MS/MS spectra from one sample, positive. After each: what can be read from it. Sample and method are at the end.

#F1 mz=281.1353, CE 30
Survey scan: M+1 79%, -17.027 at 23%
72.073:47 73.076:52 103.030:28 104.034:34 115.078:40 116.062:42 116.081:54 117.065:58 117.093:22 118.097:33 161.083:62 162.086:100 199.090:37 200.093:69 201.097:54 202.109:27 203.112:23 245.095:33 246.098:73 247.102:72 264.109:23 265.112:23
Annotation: Losses from the precursor: NH3 to 264.109, H2O + NH3 to 246.098. Fragments with one fitting formula: 116.081 C4H10N3O+, 104.034 C3H6NO3+, 73.076 C3H9N2+. Eluted at 578 s.

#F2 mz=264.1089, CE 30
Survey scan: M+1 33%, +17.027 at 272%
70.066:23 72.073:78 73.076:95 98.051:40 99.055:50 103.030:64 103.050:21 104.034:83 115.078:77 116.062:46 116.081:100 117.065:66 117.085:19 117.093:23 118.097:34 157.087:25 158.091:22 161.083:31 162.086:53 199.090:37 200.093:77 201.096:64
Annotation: Losses from the precursor: CH2O2 + H2O to 200.093. Fragments with one fitting formula: 116.081 C4H10N3O+, 104.034 C3H6NO3+, 103.050 C3H7N2O2+, 99.055 C4H7N2O+, 73.076 C3H9N2+, 70.066 C4H8N+. Eluted at 577 s.

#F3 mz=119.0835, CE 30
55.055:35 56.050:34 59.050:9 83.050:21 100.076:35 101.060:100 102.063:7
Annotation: Fragments with one fitting formula: 59.050 C3H7O+, 56.050 C3H6N+, 55.055 C4H7+. The spectrum may be mixed. Eluted at 573 s.

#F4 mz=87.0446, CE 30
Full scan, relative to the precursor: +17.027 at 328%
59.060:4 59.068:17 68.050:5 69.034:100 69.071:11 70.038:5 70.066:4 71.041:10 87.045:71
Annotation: Formula candidates: C4H7O2+ (score 0.81, explains 32%). If right, neutral C4H6O2, [M+H]+. Losses from the precursor: H2O to 69.034. Fragments with one fitting formula: 69.034 C4H5O+. Eluted at 568 s.

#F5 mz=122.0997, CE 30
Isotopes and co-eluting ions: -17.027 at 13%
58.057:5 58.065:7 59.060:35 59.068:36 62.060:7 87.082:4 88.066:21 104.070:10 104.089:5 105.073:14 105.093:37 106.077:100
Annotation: Losses from the precursor: NH3 to 105.073. Eluted at 570 s.

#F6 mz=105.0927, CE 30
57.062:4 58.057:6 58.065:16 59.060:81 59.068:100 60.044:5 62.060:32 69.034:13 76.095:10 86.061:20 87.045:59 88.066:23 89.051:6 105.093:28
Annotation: Losses from the precursor: NH3 to 88.066. Eluted at 571 s.

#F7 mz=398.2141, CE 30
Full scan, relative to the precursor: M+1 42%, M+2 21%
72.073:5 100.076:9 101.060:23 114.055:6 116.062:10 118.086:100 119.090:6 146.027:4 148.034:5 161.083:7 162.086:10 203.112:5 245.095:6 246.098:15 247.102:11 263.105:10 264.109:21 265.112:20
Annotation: Fragments with one fitting formula: 118.086 C5H12NO2+, 114.055 C5H8NO2+, 101.060 C5H9O2+, 100.076 C5H10NO+. Eluted at 574 s.

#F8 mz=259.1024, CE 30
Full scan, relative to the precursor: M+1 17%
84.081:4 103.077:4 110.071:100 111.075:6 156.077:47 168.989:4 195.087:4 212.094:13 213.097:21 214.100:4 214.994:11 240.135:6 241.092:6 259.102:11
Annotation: Formula candidates: C9H15N4O5+ (score 0.09, explains 38%). Losses from the precursor: CH2O2 to 213.097. Fragments with one fitting formula: 156.077 C6H10N3O2+, 110.071 C5H8N3+. Eluted at 568 s.

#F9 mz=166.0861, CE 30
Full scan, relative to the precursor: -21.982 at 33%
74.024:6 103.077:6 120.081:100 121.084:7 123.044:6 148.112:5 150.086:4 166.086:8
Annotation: [M+H]+ of C9H11NO2, probably Phenylalanine, NC(Cc1ccccc1)C(=O)O. Confidence 0.85. Eluted at 571 s.
Possible structures for C9H11NO2 [M+H]+ (probability): Phenylalanine, NC(Cc1ccccc1)C(=O)O (0.85); other (0.15)
Peaks: m/z 74.024 C2H4NO2+ (C7H8 lost); m/z 120.081 C8H10N+ phenylalanine immonium; m/z 123.044 C7H7O2+ (C2H5N lost); m/z 166.086 C9H12NO2+ precursor

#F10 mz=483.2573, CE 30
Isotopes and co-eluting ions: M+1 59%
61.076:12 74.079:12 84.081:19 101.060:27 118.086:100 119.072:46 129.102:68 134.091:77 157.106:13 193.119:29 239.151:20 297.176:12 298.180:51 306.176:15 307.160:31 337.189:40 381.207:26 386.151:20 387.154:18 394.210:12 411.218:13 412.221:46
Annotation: Fragments with one fitting formula: 118.086 C5H12NO2+, 101.060 C5H9O2+, 84.081 C5H10N+, 61.076 C2H9N2+. Eluted at 575 s.

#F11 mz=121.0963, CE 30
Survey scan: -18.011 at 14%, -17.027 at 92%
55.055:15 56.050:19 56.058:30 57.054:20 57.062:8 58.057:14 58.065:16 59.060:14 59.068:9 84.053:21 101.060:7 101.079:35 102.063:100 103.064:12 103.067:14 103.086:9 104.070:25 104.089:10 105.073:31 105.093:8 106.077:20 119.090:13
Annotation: Losses from the precursor: NH3 to 104.070. Fragments with one fitting formula: 104.070 C4H10NO2+, 103.086 C4H11N2O+, 59.060 C2H7N2+, 58.065 C3H8N+. Eluted at 572 s.

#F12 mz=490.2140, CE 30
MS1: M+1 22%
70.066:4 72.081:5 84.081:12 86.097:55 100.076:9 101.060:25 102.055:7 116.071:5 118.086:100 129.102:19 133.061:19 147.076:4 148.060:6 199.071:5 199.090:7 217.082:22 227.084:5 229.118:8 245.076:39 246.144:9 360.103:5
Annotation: Best ion formula, uncertain: C19H32N5O10+. This spectrum alone may not be enough to confirm it. Confidence 0.75. Eluted at 568 s.
Peaks: m/z 70.066 C4H8N+; m/z 72.081 C4H10N+; m/z 84.081 C5H10N+; m/z 86.097 C5H12N+; m/z 100.076 C5H10NO+; m/z 101.060 C5H9O2+; m/z 102.055 C4H8NO2+; m/z 116.071 C5H10NO2+; m/z 118.086 C5H12NO2+; m/z 129.102 C6H13N2O+; m/z 133.061 C4H9N2O3+; m/z 147.076 C5H11N2O3+; m/z 148.060 C5H10NO4+; m/z 199.071 C8H11N2O4+; m/z 217.082 C8H13N2O5+; m/z 229.118 C10H17N2O4+; m/z 245.076 C9H13N2O6+; m/z 246.144 C10H20N3O4+; m/z 360.103 C13H18N3O9+ (C6H14N2O lost)

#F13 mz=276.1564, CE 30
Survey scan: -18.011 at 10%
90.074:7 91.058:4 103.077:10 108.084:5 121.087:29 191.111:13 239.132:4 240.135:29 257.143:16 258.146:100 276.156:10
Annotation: Formula candidates: C11H22N3O5+ (score 0.21, explains 42%). Losses from the precursor: H2O to 258.146, 2 H2O to 240.135. Eluted at 569 s.

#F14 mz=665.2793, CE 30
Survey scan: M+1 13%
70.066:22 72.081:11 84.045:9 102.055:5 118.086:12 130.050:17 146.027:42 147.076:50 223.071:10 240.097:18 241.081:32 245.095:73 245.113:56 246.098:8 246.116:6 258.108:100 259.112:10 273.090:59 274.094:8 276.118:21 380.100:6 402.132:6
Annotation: Fragments with one fitting formula: 147.076 C5H11N2O3+, 130.050 C5H8NO3+, 118.086 C5H12NO2+, 102.055 C4H8NO2+, 84.045 C4H6NO+, 72.081 C4H10N+, 70.066 C4H8N+. Eluted at 569 s.

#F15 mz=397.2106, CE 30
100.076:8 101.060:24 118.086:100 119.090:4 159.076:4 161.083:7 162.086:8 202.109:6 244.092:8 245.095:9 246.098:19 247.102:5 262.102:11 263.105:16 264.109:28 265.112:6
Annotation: Fragments with one fitting formula: 118.086 C5H12NO2+, 101.060 C5H9O2+, 100.076 C5H10NO+. Eluted at 577 s.

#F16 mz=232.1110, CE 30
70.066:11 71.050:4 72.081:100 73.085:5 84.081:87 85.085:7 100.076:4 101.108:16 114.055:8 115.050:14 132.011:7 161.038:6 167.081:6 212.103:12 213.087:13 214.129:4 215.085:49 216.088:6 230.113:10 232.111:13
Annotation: Ion C9H18N3O2S+, likely [M+H]+ of C9H17N3O2S; structure open. Confidence 0.76. Eluted at 572 s.
Peaks: m/z 70.066 C4H8N+ (C5H10N2O2S lost); m/z 71.050 C4H7O+ (C5H11N3OS lost); m/z 72.081 C4H10N+ (C5H8N2O2S lost); m/z 84.081 C5H10N+ (C4H8N2O2S lost); m/z 100.076 C5H10NO+ (C4H8N2OS lost); m/z 101.108 C5H13N2+ (C4H5NO2S lost); m/z 114.055 C5H8NO2+ (C4H10N2S lost); m/z 115.050 C4H7N2O2+ (C5H11NS lost); m/z 132.011 C4H6NO2S+ (C5H12N2 lost); m/z 161.038 C5H9N2O2S+ (C4H9N lost); m/z 167.081 C8H11N2O2+ (CH7NS lost); m/z 215.085 C9H15N2O2S+ (NH3 lost); m/z 232.111 C9H18N3O2S+ precursor

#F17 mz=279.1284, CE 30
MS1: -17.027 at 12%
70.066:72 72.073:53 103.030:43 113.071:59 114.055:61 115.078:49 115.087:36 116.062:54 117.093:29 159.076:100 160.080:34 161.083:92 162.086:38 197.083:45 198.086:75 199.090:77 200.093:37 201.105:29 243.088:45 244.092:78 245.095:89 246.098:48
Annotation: Losses from the precursor: H2O + NH3 to 244.092. Fragments with one fitting formula: 159.076 C6H11N2O3+, 115.087 C5H11N2O+, 114.055 C5H8NO2+, 113.071 C5H9N2O+, 70.066 C4H8N+. Eluted at 578 s.

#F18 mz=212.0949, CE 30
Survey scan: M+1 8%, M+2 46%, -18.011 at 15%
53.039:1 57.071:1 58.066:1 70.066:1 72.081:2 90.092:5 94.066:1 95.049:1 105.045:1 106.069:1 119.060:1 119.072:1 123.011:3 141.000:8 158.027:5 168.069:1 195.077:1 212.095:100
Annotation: Best ion formula, uncertain: C7H18NO4S+. Eluted at 576 s.

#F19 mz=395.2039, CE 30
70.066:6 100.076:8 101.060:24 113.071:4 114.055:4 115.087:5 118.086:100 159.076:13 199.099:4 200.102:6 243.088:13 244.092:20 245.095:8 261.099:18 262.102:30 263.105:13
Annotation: Fragments with one fitting formula: 159.076 C6H11N2O3+, 118.086 C5H12NO2+, 101.060 C5H9O2+, 100.076 C5H10NO+, 70.066 C4H8N+. Eluted at 578 s.

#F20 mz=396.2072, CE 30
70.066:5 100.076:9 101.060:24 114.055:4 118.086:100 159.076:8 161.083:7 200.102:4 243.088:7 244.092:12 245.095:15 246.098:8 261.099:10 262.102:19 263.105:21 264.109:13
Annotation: Fragments with one fitting formula: 159.076 C6H11N2O3+, 118.086 C5H12NO2+, 101.060 C5H9O2+, 100.076 C5H10NO+. Eluted at 577 s.

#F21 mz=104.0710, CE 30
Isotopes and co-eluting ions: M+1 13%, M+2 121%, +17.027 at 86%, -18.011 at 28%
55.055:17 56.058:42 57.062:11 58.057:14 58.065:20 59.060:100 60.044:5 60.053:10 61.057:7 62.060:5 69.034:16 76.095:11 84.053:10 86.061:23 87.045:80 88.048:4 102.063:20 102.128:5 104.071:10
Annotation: Ion formula C4H10NO2+; adduct and structure open. May be an in-source fragment. Some main peaks are unassigned, so the spectrum may be mixed. Eluted at 570 s.

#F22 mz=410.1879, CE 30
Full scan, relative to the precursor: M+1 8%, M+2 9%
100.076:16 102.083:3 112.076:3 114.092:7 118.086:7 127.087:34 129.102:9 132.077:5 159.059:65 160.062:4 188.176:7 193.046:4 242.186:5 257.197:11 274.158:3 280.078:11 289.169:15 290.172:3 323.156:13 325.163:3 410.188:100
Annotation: Formula candidates: C20H26F2N3O4+ (score 0.84, explains 91%). If right, neutral C20H25F2N3O4, [M+H]+. If C20H26F2N3O4+: fragments: 280.078 C14H12F2NO3+, 242.186 C12H24N3O2+, 193.046 C11H7F2O+, 188.176 C9H22N3O+, 159.059 C3H9F2N2O3+, 132.077 C4H10N3O2+, 129.102 C6H13N2O+, 127.087 C6H11N2O+, 118.086 C5H12NO2+, 114.092 C6H12NO+, 112.076 C6H10NO+, 100.076 C5H10NO+. Eluted at 577 s.

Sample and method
Organism or sample type: Mus musculus gut microbiota
MS platform: Thermo Q Exactive Orbitrap
Time: 24 h
Method: HILIC positive mode
Treatment: 13C-inulin
Material: culture medium of fecal microbiota
Dose: 4 g/L
Sample: matrix: Media
Data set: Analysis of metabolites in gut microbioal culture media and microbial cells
